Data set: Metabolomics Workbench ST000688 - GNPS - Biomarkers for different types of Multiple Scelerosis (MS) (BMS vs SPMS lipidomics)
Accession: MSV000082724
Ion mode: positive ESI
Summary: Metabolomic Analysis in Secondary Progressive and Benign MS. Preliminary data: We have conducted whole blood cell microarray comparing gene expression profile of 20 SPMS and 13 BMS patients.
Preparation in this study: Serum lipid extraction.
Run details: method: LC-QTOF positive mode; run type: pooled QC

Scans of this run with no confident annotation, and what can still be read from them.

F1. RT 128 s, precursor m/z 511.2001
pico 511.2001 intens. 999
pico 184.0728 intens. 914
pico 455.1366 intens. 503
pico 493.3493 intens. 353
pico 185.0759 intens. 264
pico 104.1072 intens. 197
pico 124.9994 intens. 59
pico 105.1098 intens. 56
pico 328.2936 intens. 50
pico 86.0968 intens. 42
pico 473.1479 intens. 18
Precursor loses C4H8 to 455.1366. By mass alone: 104.1072 C5H14NO+.

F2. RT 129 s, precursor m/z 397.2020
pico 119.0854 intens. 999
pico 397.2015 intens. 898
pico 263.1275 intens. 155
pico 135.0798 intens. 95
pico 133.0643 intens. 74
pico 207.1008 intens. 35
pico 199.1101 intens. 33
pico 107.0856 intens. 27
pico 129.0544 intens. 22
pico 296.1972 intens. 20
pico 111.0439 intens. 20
The ion is C24H29O5+. Confidence 0.94.
Chance of each structure for C24H30O6 [M+H-H2O]+: 0.21 Dimethyldibenzylidene sorbitol, Cc1ccc(C2OC3COC(c4ccc(C)c(C)c4)OC3C(C(O)CO)O2)cc1C; 0.04 Cc1ccc(C)c(C2OC3COC(c4cc(C)ccc4C)OC3C(C(O)CO)O2)c1; 0.75 not listed
Assigned peaks: 119.0854 = C9H11+; 133.0643 = C9H9O+; 135.0798 = C9H11O+; 263.1275 = C15H19O4+; 397.2015 = precursor

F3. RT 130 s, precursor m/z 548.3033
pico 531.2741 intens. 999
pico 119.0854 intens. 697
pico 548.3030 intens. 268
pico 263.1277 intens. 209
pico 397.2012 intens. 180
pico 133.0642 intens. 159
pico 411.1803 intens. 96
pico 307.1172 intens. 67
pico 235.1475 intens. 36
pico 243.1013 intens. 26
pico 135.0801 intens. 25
C33H42NO6+; most likely C33H38O6 as [M+NH4]+. No structure assigned. Confidence 0.90.
Assigned peaks: 119.0854 = C9H11+; 133.0642 = C9H9O+; 263.1277 = C15H19O4+; 307.1172 = C16H19O6+; 397.2012 = C24H29O5+; 411.1803 = C24H27O6+; 531.2741 = C33H39O6+; 548.3030 = precursor

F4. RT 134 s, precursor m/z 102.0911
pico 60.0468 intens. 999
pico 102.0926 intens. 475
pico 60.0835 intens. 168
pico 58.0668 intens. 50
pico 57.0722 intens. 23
Ion formula probably C5H12NO+. Some main peaks are unassigned, so the spectrum may be mixed.

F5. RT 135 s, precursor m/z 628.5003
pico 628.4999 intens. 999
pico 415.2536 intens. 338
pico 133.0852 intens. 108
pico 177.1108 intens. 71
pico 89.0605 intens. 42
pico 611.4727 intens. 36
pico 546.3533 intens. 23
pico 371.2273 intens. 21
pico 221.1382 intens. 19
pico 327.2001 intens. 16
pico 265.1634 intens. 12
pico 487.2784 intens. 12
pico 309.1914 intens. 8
C32H70NO10+; most likely C32H66O10 as [M+NH4]+. No structure assigned. Likely class: Organooxygen compounds. Confidence 0.84.
Chance of each structure for C32H66O10 [M+NH4]+: 0.44 CCCCCCCCCCCCCCOCCOCCOCCOCCOCCOCCOCCOCCOCCO; 0.03 CCCCCCCCCCCCC(C)OCCOCCOCCOCCOCCOCCOCCOCCOCCO (in silico); 0.53 not listed
Assigned peaks: 89.0605 = C4H9O2+; 133.0852 = C6H13O3+; 177.1108 = C8H17O4+; 221.1382 = C10H21O5+; 327.2001 = C14H31O8+; 371.2273 = C16H35O9+; 415.2536 = C18H39O10+; 611.4727 = C32H67O10+; 628.4999 = precursor

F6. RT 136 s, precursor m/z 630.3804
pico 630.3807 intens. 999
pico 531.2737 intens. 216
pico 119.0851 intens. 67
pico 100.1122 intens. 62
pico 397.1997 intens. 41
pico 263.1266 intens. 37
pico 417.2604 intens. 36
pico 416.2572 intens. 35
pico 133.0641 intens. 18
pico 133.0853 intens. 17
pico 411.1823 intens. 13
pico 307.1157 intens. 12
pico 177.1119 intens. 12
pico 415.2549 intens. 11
By mass alone: 119.0851 C9H11+, 100.1122 C6H14N+. Candidate ion formulas, none certain: C39H52NO6+ (90% of fragment height); C32H57NO9P+ (94% of fragment height).

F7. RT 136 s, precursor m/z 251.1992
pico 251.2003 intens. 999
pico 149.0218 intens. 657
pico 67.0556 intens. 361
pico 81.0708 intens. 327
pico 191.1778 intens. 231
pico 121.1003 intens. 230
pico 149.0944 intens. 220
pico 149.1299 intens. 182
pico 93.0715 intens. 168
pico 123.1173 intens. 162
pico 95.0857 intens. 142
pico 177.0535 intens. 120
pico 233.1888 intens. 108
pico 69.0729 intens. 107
Ion formula probably C16H27O2+. Confidence 0.80.
Assigned peaks: 81.0708 = C6H9+; 95.0857 = C7H11+; 121.1003 = C9H13+; 123.1173 = C9H15+; 149.0944 = C10H13O+; 191.1778 = C14H23+; 233.1888 = C16H25O+; 251.2003 = precursor

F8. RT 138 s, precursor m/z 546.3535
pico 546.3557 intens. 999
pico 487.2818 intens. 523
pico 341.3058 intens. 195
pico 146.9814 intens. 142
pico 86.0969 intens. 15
Tentatively the lipid LPC 18:0 (C26H54NO7P, [M+Na]+). Confidence 0.63.
Assigned peaks: 146.9814 = C2H5NaO4P+; 341.3058 = C21H41O3+; 487.2818 = C23H45NaO7P+; 546.3557 = precursor

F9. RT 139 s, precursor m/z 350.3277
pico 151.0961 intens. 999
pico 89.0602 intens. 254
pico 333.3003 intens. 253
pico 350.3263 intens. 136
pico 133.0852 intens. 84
Tentatively 2-[2-(2-tridecoxyethoxy)ethoxy]ethanol, CCCCCCCCCCCCCOCCOCCOCCO or a related isomer (C19H40O4, [M+NH4]+). Likely class: Organooxygen compounds. Confidence 0.51.
Chance of each structure for C19H40O4 [M+NH4]+: 0.51 2-[2-(2-tridecoxyethoxy)ethoxy]ethanol, CCCCCCCCCCCCCOCCOCCOCCO; 0.49 not listed
Assigned peaks: 151.0961 = C6H15O4+; 333.3003 = C19H41O4+; 350.3263 = precursor

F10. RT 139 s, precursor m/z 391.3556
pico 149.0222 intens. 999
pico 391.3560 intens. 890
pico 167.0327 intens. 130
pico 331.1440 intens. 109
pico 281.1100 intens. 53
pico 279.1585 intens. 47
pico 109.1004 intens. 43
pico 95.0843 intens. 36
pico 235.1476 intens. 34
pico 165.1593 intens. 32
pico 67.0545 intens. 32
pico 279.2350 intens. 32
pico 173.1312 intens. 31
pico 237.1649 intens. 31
Ion formula probably C21H47N2O4+. Another ion of the same compound would help confirm this.

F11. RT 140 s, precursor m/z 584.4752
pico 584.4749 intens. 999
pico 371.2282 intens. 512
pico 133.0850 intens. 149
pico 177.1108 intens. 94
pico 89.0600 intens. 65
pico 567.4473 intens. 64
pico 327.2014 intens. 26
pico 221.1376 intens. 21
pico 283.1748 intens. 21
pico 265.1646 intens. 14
C30H66NO9+; most likely C30H62O9 as [M+NH4]+. No structure assigned. Confidence 0.81.
Chance of each structure for C30H62O9 [M+NH4]+: 0.43 CCCCCCCCCCCCCCOCCOCCOCCOCCOCCOCCOCCOCCO; 0.05 CCCCCCCCCCCCC(C)OCCOCCOCCOCCOCCOCCOCCOCCO (in silico); 0.52 not listed
Assigned peaks: 89.0600 = C4H9O2+; 133.0850 = C6H13O3+; 177.1108 = C8H17O4+; 221.1376 = C10H21O5+; 283.1748 = C12H27O7+; 327.2014 = C14H31O8+; 371.2282 = C16H35O9+; 567.4473 = C30H63O9+; 584.4749 = precursor

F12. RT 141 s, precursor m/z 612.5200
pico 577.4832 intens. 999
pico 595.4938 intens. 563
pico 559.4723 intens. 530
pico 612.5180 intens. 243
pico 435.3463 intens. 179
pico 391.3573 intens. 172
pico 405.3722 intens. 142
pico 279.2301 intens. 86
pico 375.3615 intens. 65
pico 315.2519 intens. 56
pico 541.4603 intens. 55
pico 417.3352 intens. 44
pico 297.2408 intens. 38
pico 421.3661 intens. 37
C36H70NO6+; most likely C36H66O6 as [M+NH4]+. No structure assigned. Confidence 0.86.
Assigned peaks: 279.2301 = C18H31O2+; 315.2519 = C18H35O4+; 375.3615 = C26H47O+; 391.3573 = C26H47O2+; 405.3722 = C27H49O2+; 541.4603 = C36H61O3+; 559.4723 = C36H63O4+; 577.4832 = C36H65O5+; 595.4938 = C36H67O6+; 612.5180 = precursor

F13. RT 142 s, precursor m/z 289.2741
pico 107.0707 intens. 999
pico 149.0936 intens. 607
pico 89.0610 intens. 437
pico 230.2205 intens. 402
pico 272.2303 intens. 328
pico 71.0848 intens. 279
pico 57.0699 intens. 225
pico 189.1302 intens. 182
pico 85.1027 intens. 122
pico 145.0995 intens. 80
Ion formula probably C17H37O3+. Another ion of the same compound would help confirm this. Confidence 0.61.
Assigned peaks: 57.0699 = C4H9+; 71.0848 = C5H11+; 107.0707 = C4H11O3+

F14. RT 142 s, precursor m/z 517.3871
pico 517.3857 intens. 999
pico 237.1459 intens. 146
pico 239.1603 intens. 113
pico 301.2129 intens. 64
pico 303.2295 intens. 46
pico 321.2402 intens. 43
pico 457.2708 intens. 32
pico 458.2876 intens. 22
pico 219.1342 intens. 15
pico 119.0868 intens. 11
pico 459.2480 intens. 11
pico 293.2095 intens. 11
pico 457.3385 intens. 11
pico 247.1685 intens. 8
Ion formula probably C30H54NaO5+. Confidence 0.57.
Assigned peaks: 219.1342 = C12H20NaO2+; 239.1603 = C12H24NaO3+; 247.1685 = C16H23O2+; 301.2129 = C18H30NaO2+; 517.3857 = precursor

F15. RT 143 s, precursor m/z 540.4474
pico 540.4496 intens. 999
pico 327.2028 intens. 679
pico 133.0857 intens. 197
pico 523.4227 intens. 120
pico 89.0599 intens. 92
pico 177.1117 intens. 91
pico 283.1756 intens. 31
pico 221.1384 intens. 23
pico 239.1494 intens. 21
C28H62NO8+; most likely C28H58O8 as [M+NH4]+. No structure assigned. Confidence 0.87.
Chance of each structure for C28H58O8 [M+NH4]+: 0.26 CCCCCCCCCCCCCCOCCOCCOCCOCCOCCOCCOCCO; 0.06 CCCCCCCCCCCCC(C)OCCOCCOCCOCCOCCOCCOCCO (in silico); 0.68 not listed
Assigned peaks: 283.1756 = C12H27O7+; 327.2028 = C14H31O8+; 523.4227 = C28H59O8+; 540.4496 = precursor
